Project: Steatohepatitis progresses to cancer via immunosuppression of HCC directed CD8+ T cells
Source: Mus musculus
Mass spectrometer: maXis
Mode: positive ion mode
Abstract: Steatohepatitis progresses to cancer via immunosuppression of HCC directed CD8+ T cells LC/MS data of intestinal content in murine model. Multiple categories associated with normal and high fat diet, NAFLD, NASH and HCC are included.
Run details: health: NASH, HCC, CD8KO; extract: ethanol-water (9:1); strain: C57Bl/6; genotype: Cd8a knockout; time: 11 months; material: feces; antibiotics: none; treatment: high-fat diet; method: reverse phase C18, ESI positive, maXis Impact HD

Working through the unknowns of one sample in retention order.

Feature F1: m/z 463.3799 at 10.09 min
427.3588 [100][C29H47O2+] 165.0935 [55][C10H13O2+] 428.3596 [28] 191.1086 [12][C12H15O2+] 163.1145 [10][C11H15O+] 177.0941 [8][C11H13O2+] 445.3626 [8] 149.0963 [7][C10H13O+] 345.2806 [6][C23H37O2+] 461.3200 [5] 429.3624 [5] 97.1024 [5][C7H13+] 205.1217 [5][C13H17O2+] 166.0989 [5] 341.3089 [4] 219.1441 [3] 289.2154 [3] 231.1445 [3]
-> Tentatively Cc1c(C)c2c(c(C)c1O)CCC(C)(CCCC(C)CCCC(C)(O)CCCC(C)(C)O)O2 or a related isomer (C29H50O4, [M+H]+). Confidence 0.51.
Ranked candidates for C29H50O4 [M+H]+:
- Cc1c(C)c2c(c(C)c1O)CCC(C)(CCCC(C)CCCC(C)(O)CCCC(C)(C)O)O2, p=0.37
- CC1=C(C)C(=O)C(CCC(C)(O)CCCC(C)CCCC(C)CCCC(C)(C)O)=C(C)C1=O, p=0.10
- Cc1c(C)c2c(c(C)c1O)CCC(C)(CCCC(C)CC(O)CC(C)CCCC(C)(C)O)O2, p=0.09
- Cc1c(C)c2c(c(C)c1O)CC(O)C(C)(CCCC(C)CCCC(C)CCCC(C)CO)O2 (in silico), p=0.04
- other, p=0.40

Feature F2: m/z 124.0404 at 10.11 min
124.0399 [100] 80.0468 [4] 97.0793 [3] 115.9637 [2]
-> Ion formula probably C6H6NO2+.

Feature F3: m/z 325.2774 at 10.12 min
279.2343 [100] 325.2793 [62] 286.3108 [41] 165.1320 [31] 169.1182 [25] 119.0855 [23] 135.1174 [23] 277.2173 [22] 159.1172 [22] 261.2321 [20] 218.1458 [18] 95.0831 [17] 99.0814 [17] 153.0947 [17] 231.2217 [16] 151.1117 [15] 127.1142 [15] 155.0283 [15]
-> Ion formula C20H37O3+; adduct and structure open. A better scan would help confirm this.

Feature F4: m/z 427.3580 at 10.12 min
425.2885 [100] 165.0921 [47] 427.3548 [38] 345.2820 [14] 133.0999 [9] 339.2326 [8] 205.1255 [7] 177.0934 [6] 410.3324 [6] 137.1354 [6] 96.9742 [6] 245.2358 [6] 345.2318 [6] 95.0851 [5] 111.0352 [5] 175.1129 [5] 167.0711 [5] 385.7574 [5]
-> Ion formula C29H47O2+; adduct and structure open. A better scan would help confirm this.

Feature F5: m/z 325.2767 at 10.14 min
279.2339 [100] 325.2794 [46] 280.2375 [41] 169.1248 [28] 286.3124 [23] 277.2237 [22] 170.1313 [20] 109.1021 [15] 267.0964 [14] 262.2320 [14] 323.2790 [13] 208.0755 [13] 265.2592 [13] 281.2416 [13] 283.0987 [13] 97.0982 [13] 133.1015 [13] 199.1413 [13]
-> Ion formula probably C20H37O3+. A better scan would help confirm this.

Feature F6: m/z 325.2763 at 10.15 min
279.2339 [100][C18H31O2+] 325.2735 [34][precursor] 280.2384 [32] 183.1395 [16][C11H19O2+] 277.2156 [14][C18H29O2+] 95.0876 [12][C7H11+] 147.1205 [12] 99.0813 [12][C6H11O+] 119.0974 [11] 111.1190 [10][C8H15+] 251.2377 [10][C17H31O+] 123.1237 [10] 147.0791 [10] 286.3169 [10] 297.2549 [10] 249.9165 [9] 173.1332 [8][C13H17+] 190.1713 [8]
-> Ion formula probably C20H37O3+. Confidence 0.57.

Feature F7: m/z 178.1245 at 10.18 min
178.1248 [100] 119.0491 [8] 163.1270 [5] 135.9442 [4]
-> Ion formula C11H16NO+; adduct and structure open. A better scan would help confirm this.

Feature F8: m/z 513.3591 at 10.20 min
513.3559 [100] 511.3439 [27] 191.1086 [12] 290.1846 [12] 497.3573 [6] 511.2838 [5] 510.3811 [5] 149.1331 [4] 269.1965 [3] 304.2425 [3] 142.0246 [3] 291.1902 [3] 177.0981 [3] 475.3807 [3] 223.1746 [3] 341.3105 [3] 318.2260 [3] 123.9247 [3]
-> Ion formula probably C30H50NaO5+. A better scan would help confirm this.

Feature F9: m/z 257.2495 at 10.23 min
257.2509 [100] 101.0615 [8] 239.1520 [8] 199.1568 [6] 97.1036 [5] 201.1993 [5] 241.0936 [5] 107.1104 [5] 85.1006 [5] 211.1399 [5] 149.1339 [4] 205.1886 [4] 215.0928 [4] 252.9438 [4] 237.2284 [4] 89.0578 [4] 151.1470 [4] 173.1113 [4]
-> Ion formula C16H33O2+; adduct and structure open. A better scan would help confirm this.

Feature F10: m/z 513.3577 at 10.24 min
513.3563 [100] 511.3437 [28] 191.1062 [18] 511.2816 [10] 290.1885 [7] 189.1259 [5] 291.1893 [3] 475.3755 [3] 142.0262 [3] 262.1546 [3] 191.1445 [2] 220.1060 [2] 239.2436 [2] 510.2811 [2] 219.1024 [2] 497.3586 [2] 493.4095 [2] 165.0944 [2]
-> Ion formula probably C30H50NaO5+. A better scan would help confirm this.

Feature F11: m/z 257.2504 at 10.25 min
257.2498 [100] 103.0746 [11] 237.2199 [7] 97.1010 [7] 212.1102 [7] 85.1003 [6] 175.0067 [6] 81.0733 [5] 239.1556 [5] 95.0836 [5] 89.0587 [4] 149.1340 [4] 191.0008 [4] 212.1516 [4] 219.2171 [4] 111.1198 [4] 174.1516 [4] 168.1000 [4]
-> Ion formula probably C16H33O2+.

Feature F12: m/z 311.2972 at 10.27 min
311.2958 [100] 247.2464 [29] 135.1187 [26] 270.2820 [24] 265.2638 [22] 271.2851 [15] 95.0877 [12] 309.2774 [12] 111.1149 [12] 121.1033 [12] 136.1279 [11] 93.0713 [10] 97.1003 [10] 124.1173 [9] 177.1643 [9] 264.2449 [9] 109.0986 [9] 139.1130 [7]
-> Ion formula probably C20H39O2+.

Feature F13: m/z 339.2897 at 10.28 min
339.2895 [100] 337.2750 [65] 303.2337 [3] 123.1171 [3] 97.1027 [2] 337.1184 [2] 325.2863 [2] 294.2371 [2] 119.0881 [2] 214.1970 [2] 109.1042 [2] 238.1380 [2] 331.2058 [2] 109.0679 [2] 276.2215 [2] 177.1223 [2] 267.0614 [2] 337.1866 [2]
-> Ion formula C21H39O3+; adduct and structure open. A better scan would help confirm this.

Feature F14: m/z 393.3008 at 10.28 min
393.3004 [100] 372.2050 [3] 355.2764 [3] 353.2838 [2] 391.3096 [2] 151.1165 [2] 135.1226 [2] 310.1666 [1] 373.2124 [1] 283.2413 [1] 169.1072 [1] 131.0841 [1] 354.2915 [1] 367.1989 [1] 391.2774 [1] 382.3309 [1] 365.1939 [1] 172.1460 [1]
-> Ion formula probably C22H42NaO4+. This ion alone may not settle the call.

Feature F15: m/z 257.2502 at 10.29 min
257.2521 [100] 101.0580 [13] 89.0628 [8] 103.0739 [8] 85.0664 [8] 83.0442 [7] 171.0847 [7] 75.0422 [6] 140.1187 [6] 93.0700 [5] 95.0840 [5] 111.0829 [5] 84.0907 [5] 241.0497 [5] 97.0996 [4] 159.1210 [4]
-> Ion formula C16H33O2+; adduct and structure open. A better scan would help confirm this.
